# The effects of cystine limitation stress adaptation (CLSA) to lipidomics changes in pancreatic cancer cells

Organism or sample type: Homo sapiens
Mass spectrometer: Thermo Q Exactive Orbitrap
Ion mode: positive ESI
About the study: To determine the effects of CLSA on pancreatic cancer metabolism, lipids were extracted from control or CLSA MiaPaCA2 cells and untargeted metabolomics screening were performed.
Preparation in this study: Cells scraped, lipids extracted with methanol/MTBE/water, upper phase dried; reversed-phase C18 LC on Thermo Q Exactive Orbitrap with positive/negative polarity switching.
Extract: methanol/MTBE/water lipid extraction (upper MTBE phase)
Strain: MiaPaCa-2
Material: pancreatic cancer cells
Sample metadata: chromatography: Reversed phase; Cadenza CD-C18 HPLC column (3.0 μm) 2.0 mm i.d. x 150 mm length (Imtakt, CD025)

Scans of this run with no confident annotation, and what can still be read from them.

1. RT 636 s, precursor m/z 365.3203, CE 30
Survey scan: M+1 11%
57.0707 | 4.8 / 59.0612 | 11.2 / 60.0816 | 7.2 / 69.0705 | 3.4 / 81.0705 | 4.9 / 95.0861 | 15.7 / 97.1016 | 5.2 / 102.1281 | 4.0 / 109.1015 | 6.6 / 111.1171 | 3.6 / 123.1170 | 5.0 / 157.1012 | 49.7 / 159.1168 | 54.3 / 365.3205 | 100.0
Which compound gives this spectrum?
Tentative composition C27H41+. (p = 0.78).
Annotated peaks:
  365.3205 precursor
  159.1168 C12H15+
  157.1012 C12H13+
  123.1170 C9H15+
  111.1171 C8H15+
  109.1015 C8H13+
  97.1016 C7H13+
  95.0861 C7H11+
  81.0705 C6H9+
  69.0705 C5H9+
  57.0707 C4H9+

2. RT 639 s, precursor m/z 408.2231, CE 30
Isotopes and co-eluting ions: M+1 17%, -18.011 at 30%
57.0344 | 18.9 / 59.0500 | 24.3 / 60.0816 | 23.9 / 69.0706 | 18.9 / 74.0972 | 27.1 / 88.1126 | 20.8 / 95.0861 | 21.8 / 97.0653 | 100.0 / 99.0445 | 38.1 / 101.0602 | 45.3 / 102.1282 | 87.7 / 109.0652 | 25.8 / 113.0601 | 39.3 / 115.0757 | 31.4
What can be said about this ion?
Tentative composition C18H34NO9+. (p = 0.78).
Annotated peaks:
  115.0757 C6H11O2+
  113.0601 C6H9O2+
  109.0652 C7H9O+
  101.0602 C5H9O2+
  99.0445 C5H7O2+
  97.0653 C6H9O+
  95.0861 C7H11+
  69.0706 C5H9+
  59.0500 C3H7O+
  57.0344 C3H5O+

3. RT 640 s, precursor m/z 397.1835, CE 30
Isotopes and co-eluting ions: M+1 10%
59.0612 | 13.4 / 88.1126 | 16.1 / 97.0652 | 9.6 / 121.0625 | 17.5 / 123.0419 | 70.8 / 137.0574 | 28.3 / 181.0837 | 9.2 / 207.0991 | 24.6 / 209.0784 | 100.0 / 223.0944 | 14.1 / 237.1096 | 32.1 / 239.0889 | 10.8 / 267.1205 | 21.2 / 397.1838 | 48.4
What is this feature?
Ion C18H30NaO8+, likely [M+Na]+ of C18H30O8; structure open. (p = 0.88).
Annotated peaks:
  397.1838 precursor
  267.1205 C12H20NaO5+
  239.0889 C10H16NaO5+
  237.1096 C11H18NaO4+
  223.0944 C10H16NaO4+
  209.0784 C9H14NaO4+
  207.0991 C10H16NaO3+
  181.0837 C8H14NaO3+
  137.0574 C6H10NaO2+
  123.0419 C5H8NaO2+
  121.0625 C6H10NaO+
  97.0652 C6H9O+

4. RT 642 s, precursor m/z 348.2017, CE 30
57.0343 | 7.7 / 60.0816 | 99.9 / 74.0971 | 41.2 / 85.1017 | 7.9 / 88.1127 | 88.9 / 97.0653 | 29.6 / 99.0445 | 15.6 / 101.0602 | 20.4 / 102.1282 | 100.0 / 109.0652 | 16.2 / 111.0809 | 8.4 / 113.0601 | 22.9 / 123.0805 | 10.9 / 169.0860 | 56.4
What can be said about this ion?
Tentative composition C16H30NO7+. (p = 0.70) The spectrum may be mixed.
Annotated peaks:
  169.0860 C9H13O3+
  123.0805 C8H11O+
  113.0601 C6H9O2+
  111.0809 C7H11O+
  109.0652 C7H9O+
  101.0602 C5H9O2+
  99.0445 C5H7O2+
  97.0653 C6H9O+
  85.1017 C6H13+
  57.0343 C3H5O+

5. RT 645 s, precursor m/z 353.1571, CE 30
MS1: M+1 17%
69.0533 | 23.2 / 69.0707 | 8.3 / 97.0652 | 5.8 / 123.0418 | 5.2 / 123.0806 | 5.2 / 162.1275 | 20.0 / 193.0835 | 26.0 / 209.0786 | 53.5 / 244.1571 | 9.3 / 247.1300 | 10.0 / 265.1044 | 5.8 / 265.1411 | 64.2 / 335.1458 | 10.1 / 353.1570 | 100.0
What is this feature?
Tentative composition C16H26NaO7+. This spectrum alone may not be enough to confirm it. (p = 0.58).
Annotated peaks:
  353.1570 precursor
  335.1458 C16H24NaO6+ (H2O lost)
  265.1411 C13H22NaO4+ (C3H4O3 lost)
  265.1044 C12H18NaO5+ (C4H8O2 lost)
  247.1300 C13H20NaO3+
  209.0786 C9H14NaO4+
  193.0835 C9H14NaO3+
  123.0806 C8H11O+
  123.0418 C5H8NaO2+
  97.0652 C6H9O+
  69.0707 C5H9+

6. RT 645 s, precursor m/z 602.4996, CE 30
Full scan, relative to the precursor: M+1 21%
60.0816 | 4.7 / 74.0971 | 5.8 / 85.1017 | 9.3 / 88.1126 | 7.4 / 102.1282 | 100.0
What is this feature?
Tentative formulas, best first: C34H68NO7+ (score 0.85, explains 65%). Fragments with one fitting formula: 102.1282 C6H16N+, 88.1126 C5H14N+, 85.1017 C6H13+, 74.0971 C4H12N+.

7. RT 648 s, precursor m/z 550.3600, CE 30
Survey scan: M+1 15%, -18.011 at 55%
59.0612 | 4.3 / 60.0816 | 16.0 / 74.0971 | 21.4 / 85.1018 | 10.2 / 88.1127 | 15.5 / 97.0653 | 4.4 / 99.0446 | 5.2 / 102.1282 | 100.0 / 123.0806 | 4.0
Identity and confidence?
Tentative formulas, best first: C27H52NO10+ (score 0.39, explains 80%). Fragments with one fitting formula: 102.1282 C6H16N+, 99.0446 C5H7O2+, 88.1127 C5H14N+, 85.1018 C6H13+, 74.0971 C4H12N+.

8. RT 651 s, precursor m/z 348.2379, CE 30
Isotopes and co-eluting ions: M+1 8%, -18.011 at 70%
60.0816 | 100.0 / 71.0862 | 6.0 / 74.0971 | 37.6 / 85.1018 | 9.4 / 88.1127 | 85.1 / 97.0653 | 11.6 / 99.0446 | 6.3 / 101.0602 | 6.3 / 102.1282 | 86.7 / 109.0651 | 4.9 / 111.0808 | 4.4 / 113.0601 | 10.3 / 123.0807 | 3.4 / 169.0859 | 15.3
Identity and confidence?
Tentative composition C17H34NO6+. (p = 0.85).
Annotated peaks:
  169.0859 C9H13O3+
  113.0601 C6H9O2+
  111.0808 C7H11O+
  109.0651 C7H9O+
  101.0602 C5H9O2+
  99.0446 C5H7O2+
  97.0653 C6H9O+
  85.1018 C6H13+
  71.0862 C5H11+

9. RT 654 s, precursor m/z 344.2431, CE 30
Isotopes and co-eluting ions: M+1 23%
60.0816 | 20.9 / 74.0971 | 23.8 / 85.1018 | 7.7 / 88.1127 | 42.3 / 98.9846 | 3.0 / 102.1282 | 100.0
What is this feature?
Tentative composition C18H34NO5+. (p = 0.81).
Annotated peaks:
  102.1282 C6H16N+
  88.1127 C5H14N+
  85.1018 C6H13+
  74.0971 C4H12N+
  60.0816 C3H10N+

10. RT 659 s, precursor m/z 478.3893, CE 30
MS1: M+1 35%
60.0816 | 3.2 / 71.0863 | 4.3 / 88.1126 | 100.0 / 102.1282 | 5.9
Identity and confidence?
Tentative composition C29H52NO4+. (p = 0.84).
Annotated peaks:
  102.1282 C6H16N+
  88.1126 C5H14N+
  71.0863 C5H11+

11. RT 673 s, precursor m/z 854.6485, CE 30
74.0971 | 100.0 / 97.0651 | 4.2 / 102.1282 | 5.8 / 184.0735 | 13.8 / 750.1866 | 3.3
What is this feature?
Fragments with one fitting formula: 102.1282 C6H16N+, 74.0971 C4H12N+.

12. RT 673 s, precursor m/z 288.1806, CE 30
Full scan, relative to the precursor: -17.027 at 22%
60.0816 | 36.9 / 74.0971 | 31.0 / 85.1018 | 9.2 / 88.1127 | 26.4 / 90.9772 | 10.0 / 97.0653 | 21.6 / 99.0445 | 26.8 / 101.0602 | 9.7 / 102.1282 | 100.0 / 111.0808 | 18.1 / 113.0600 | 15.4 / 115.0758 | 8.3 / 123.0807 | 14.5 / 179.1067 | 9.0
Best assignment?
Tentative composition C14H26NO5+. (p = 0.85).
Annotated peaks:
  179.1067 C11H15O2+
  123.0807 C8H11O+
  115.0758 C6H11O2+
  113.0600 C6H9O2+
  111.0808 C7H11O+
  101.0602 C5H9O2+
  99.0445 C5H7O2+
  97.0653 C6H9O+
  85.1018 C6H13+

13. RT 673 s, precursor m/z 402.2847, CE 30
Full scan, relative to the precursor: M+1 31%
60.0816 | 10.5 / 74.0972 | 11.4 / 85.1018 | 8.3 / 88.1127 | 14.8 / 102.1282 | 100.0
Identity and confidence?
Tentative composition C21H40NO6+. (p = 0.72).
Annotated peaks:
  102.1282 C6H16N+
  88.1127 C5H14N+
  85.1018 C6H13+
  74.0972 C4H12N+
  60.0816 C3H10N+

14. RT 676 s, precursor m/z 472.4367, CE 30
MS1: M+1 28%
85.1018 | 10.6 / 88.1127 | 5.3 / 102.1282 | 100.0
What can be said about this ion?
Tentative composition C28H58NO4+. This scan alone may not settle the call. (p = 0.89).
Annotated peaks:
  85.1018 C6H13+

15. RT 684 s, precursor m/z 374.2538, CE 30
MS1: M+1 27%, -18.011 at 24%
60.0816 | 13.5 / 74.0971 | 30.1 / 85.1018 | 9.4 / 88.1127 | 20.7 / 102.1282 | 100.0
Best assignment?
Tentative composition C19H36NO6+. (p = 0.62).
Annotated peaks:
  102.1282 C6H16N+
  88.1127 C5H14N+
  85.1018 C6H13+
  74.0971 C4H12N+
  60.0816 C3H10N+
